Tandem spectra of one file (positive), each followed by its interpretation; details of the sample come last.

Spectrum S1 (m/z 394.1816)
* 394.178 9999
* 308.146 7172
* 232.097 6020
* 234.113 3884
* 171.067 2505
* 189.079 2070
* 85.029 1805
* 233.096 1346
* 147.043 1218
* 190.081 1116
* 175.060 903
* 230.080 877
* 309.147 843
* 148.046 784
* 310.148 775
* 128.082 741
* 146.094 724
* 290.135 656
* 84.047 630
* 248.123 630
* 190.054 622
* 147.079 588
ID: By mass alone: 171.067 C9H7N4+, 128.082 C5H10N3O+, 85.029 C4H5O2+. No formula scored well. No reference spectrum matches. RT 1.2 min.

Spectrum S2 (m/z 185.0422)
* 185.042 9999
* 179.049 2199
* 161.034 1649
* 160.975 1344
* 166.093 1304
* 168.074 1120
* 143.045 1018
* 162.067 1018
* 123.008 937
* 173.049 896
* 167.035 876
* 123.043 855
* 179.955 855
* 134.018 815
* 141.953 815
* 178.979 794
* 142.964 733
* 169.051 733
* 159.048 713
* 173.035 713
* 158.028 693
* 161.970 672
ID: Ion formula C6H10NaO5+; adduct and structure open. Another ion of the same compound would help confirm this. RT 0.5 min.

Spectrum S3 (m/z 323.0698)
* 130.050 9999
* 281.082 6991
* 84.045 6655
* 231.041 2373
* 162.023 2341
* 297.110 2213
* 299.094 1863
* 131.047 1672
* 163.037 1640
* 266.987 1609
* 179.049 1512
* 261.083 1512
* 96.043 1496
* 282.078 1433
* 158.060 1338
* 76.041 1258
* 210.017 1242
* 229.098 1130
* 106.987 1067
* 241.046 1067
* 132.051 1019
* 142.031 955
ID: By mass alone: 130.050 C5H8NO3+, 84.045 C4H6NO+. No formula scored well. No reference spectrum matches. RT 0.9 min.

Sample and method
Source: Citrus sinensis
Mass spectrometer: maXis 4G
Preparation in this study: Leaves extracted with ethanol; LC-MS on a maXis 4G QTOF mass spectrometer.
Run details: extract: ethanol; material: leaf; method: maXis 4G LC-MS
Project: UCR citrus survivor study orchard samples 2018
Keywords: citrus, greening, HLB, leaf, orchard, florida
